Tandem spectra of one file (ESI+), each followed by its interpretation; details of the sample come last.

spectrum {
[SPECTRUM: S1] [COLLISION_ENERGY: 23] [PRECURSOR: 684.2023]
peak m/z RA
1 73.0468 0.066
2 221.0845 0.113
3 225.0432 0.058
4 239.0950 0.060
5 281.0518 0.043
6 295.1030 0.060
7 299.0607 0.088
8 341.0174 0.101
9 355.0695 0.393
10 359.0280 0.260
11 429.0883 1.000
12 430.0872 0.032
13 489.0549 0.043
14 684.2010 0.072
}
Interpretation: Reads as siloxane background ion. Confidence 0.95. Observed at 1232 s.

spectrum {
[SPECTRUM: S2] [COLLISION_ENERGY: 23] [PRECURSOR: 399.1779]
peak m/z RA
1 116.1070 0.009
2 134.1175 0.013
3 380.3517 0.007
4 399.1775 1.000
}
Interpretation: Tentative composition C21H28NaO6+. Another ion of the same compound would help confirm this. Observed at 1232 s.

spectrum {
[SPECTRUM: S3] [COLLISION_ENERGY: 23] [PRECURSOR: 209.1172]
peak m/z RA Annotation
1 135.0804 0.786 C9H11O+ loss of C3H6O2
2 209.1171 1.000 C12H17O3+ precursor
}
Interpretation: C12H17O3+; most likely C12H16O3 as [M+H]+. No structure assigned. Confidence 0.84. Observed at 1233 s.

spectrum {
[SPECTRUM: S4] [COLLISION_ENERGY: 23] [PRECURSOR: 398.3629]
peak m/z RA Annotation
1 57.0699 0.293 C4H9+
2 58.9701 0.052
3 71.0855 0.086 C5H11+
4 73.9712 0.049
5 81.0699 0.258 C6H9+
6 87.0316 0.057
7 95.0856 0.139 C7H11+
8 99.0804 0.079 C6H11O+
9 109.1013 0.078 C8H13+
10 116.1069 0.642 C6H14NO+
11 127.1117 0.299 C8H15O+
12 128.1152 0.090
13 134.1175 0.736 C6H16NO2+
14 155.1431 0.299 C10H19O+
15 156.1464 0.194
16 228.9711 0.072
17 234.9954 0.048
18 238.2430 0.048
19 254.0489 0.045
20 290.8203 0.045
21 323.2947 0.149 C21H39O2+ loss of C3H9NO
22 355.7886 0.047
23 380.3520 0.698 C24H46NO2+ loss of H2O
24 398.3634 1.000 C24H48NO3+ precursor
}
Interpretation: Tentatively the lipid FA 18:1 amide of diisopropanolamine (C24H47NO3, [M+H]+). Confidence 0.56. The spectrum may be mixed. Observed at 1234 s.

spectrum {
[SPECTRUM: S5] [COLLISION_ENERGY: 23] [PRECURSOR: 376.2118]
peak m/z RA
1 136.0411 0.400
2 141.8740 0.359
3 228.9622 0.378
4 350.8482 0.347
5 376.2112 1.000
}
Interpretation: Tentative composition C21H30NO5+. A better scan would help confirm this. Some main peaks are unassigned, so the spectrum may be mixed. Observed at 1234 s.

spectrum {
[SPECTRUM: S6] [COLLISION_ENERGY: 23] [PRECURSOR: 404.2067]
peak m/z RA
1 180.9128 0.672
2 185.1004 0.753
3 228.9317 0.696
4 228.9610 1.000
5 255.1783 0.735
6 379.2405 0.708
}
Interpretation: Tentative composition C22H30NO6+. A better scan would help confirm this. Some main peaks are unassigned, so the spectrum may be mixed. Observed at 1234 s.

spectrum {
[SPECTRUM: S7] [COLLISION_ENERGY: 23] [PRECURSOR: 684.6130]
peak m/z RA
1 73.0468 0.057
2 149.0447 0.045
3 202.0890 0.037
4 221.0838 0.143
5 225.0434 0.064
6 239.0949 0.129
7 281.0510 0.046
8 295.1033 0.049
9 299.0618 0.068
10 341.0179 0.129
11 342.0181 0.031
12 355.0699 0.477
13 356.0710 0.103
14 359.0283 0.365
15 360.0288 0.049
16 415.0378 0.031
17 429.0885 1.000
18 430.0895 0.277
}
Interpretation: Reads as siloxane background ion. Confidence 0.95. The spectrum may be mixed. Observed at 1235 s.

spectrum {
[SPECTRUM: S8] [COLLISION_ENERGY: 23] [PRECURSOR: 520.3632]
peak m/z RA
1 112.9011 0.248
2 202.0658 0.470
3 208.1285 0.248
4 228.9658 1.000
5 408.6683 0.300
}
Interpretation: Tentative composition C30H50NO6+. Some main peaks are unassigned, so the spectrum may be mixed. Observed at 1236 s.

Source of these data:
Organism: Homo sapiens
Acquired on: Thermo Orbitrap Exploris 240
Run details: treatment: mock infection; strain: HFF-hTERT fibroblasts; material: cultured fibroblast cells; time: 48 hours post infection; sample source: Primary human fibroblast cells (HFF); chromatography: Reversed phase; Phenomenex Kinetex C18 (100 x 2.1mm,2.6um)
Data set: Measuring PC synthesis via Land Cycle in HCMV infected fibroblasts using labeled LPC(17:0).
